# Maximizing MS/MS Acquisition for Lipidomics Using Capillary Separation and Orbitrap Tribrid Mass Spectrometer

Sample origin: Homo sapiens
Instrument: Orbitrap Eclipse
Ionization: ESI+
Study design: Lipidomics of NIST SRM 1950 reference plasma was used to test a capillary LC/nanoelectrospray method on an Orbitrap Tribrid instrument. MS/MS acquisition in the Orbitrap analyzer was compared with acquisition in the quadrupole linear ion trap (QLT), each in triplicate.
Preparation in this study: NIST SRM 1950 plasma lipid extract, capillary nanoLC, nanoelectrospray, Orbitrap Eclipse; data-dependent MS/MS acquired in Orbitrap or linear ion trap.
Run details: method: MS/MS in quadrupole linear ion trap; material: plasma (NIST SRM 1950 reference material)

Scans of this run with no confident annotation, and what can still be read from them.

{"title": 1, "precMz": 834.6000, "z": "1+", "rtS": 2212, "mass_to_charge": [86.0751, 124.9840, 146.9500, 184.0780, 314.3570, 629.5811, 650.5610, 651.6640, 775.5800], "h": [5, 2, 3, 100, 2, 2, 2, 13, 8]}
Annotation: Ion formula probably C48H85NO8P+. Some main peaks are unassigned, so the spectrum may be mixed.

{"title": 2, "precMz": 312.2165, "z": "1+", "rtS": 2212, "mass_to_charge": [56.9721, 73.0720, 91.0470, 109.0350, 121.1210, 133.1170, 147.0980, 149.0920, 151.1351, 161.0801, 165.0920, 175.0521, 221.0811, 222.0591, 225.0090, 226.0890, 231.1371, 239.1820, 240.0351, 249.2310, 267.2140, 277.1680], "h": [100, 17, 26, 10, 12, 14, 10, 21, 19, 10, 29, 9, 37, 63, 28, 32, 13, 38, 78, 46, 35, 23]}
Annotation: Formula: undetermined. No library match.

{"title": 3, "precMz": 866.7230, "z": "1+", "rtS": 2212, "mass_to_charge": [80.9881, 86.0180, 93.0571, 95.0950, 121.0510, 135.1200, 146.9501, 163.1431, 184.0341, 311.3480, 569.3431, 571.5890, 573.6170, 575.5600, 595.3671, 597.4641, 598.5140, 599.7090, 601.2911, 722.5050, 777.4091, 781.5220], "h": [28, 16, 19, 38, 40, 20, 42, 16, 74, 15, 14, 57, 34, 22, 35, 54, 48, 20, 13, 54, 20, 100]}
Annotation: Ion formula probably C55H96NO6+. Some main peaks are unassigned, so the spectrum may be mixed.

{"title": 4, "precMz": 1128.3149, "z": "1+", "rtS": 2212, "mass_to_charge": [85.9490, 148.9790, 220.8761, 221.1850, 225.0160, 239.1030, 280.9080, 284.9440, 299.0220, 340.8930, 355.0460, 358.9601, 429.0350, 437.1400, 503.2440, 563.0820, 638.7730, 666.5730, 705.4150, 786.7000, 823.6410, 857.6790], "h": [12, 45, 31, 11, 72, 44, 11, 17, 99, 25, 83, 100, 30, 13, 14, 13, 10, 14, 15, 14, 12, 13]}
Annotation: Likely siloxane background ion. A better scan would help confirm this.

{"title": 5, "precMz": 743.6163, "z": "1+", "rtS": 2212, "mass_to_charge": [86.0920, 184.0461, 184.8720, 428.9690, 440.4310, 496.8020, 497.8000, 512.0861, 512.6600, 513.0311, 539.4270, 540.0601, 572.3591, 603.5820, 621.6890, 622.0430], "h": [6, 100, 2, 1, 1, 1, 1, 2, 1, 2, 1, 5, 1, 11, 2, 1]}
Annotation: Ion formula probably C45H84NaO6+. Another ion of the same compound would help confirm this. Some main peaks are unassigned, so the spectrum may be mixed.

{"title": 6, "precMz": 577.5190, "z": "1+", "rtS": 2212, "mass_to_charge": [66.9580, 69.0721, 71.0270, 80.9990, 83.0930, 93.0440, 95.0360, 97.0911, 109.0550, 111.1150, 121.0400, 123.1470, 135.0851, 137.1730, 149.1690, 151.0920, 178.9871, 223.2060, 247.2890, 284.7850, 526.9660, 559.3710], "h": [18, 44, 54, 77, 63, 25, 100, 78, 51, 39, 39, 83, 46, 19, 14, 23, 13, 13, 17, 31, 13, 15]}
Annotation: Formula: undetermined. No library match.

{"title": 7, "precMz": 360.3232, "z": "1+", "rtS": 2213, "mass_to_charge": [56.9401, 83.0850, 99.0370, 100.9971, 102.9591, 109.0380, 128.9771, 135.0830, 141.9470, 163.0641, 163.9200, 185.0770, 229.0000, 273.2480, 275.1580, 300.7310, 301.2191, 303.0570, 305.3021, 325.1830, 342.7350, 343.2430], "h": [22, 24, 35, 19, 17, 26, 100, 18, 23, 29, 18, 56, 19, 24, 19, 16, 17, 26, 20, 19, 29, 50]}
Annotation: Formula: undetermined. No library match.

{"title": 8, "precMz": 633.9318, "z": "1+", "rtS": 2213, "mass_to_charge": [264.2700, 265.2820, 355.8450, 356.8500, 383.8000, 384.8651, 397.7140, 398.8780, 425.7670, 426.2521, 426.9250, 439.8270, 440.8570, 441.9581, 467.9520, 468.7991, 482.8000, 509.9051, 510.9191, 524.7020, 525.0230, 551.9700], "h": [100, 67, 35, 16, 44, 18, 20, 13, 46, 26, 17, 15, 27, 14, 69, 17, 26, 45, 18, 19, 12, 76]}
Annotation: Likely inorganic or metal-containing ion.

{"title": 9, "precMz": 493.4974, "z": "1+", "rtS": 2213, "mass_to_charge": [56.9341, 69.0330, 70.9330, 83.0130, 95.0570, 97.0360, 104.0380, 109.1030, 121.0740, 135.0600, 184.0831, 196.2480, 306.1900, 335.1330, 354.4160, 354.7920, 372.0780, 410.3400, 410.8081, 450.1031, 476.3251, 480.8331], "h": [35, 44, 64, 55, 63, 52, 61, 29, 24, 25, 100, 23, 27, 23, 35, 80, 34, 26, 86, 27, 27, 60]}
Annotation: Formula: undetermined. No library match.

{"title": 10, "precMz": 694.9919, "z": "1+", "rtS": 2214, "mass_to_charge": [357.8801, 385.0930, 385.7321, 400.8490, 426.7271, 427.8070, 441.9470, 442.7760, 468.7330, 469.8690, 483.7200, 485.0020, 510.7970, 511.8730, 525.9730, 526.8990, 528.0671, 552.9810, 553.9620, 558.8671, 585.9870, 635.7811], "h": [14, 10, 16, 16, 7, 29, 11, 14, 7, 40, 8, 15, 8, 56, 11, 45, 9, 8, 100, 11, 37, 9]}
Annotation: Likely inorganic or metal-containing ion.

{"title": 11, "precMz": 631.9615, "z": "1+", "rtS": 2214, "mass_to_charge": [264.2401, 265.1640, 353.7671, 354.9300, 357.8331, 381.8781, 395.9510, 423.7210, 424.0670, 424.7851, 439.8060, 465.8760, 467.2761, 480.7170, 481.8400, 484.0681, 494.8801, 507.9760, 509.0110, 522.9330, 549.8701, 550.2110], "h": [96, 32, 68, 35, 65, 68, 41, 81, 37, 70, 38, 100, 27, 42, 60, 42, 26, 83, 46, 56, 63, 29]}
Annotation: Likely inorganic or metal-containing ion.

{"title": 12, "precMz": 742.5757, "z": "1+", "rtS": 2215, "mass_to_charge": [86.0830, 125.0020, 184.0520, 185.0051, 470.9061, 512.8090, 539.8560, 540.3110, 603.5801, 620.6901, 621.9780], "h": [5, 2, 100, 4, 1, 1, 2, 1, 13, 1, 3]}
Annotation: Probably PC O-34:3, C42H80NO7P, as [M+H]+.

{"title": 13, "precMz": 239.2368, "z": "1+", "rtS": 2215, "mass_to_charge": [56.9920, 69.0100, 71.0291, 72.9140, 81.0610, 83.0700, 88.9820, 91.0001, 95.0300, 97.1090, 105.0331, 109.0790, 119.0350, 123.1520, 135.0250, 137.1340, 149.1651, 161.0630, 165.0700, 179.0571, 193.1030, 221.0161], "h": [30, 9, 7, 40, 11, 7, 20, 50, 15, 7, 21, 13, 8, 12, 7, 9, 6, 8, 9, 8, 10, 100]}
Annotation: Formula: undetermined. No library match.

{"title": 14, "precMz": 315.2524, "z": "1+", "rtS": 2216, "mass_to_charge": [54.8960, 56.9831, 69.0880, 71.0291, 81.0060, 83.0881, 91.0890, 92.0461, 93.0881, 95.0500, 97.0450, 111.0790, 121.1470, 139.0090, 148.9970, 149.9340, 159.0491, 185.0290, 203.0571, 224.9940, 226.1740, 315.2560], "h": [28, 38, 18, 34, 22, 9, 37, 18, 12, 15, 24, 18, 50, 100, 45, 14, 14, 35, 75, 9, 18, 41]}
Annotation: Formula: undetermined. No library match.

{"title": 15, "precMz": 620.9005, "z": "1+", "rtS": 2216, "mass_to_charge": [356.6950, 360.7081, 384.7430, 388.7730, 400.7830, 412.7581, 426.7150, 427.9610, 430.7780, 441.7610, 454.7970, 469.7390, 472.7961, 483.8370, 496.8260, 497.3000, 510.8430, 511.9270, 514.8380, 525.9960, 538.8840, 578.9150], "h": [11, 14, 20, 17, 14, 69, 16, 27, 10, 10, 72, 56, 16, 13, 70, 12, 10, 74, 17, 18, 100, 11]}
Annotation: Likely inorganic or metal-containing ion.

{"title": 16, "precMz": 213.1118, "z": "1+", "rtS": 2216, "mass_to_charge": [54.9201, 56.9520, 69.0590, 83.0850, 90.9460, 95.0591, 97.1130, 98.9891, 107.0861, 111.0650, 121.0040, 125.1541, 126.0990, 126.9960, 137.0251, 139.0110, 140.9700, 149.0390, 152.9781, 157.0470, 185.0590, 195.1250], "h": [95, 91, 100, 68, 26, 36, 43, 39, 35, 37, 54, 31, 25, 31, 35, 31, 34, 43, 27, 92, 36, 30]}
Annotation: Formula: undetermined. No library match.

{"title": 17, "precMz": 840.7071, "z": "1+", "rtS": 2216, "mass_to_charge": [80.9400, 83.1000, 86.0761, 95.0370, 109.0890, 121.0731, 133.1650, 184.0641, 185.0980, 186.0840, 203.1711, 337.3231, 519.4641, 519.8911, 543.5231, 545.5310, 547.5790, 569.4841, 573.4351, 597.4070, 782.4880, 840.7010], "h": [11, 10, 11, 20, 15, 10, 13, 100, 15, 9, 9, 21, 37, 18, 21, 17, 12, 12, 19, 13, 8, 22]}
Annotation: Ion formula probably C53H94NO6+. A better scan would help confirm this. Some main peaks are unassigned, so the spectrum may be mixed.

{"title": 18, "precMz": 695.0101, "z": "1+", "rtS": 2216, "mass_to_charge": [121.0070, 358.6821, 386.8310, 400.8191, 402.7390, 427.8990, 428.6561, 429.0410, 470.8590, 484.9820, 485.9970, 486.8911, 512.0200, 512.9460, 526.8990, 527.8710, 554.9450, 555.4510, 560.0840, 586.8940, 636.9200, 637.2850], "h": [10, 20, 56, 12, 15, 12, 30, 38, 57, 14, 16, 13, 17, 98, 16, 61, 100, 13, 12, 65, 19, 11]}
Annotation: Likely inorganic or metal-containing ion.

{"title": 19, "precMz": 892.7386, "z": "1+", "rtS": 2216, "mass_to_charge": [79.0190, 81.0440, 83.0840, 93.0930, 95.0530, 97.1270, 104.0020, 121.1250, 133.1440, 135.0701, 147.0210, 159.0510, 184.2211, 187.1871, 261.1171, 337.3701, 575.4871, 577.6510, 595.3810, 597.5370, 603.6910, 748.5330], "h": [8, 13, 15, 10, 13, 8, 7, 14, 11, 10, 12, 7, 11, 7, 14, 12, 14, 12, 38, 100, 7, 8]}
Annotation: Ion formula probably C57H98NO6+.

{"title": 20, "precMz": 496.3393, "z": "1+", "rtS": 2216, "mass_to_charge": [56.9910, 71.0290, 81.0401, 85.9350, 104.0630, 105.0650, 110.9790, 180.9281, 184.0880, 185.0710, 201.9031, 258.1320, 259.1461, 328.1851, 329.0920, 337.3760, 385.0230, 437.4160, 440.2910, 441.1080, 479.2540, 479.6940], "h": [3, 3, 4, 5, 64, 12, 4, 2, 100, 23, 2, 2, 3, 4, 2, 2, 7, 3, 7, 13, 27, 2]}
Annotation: Composition C24H51NO7P+; not identified further. A better scan would help confirm this.

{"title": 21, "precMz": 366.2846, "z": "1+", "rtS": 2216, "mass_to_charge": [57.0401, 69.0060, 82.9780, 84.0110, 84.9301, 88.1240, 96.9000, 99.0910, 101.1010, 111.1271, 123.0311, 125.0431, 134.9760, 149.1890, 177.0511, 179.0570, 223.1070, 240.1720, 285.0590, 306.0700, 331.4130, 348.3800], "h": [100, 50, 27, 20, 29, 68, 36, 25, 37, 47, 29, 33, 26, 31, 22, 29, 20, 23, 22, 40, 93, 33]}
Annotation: Formula: undetermined. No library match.

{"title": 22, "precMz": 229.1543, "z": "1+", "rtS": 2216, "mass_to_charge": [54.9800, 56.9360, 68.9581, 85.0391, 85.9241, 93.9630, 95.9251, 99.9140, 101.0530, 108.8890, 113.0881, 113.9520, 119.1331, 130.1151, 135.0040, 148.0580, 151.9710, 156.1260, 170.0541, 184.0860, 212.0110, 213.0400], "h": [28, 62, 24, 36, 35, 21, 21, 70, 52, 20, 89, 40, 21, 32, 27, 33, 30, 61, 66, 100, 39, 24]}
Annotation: Ion formula probably C11H21N2O3+. A better scan would help confirm this. Some main peaks are unassigned, so the spectrum may be mixed.
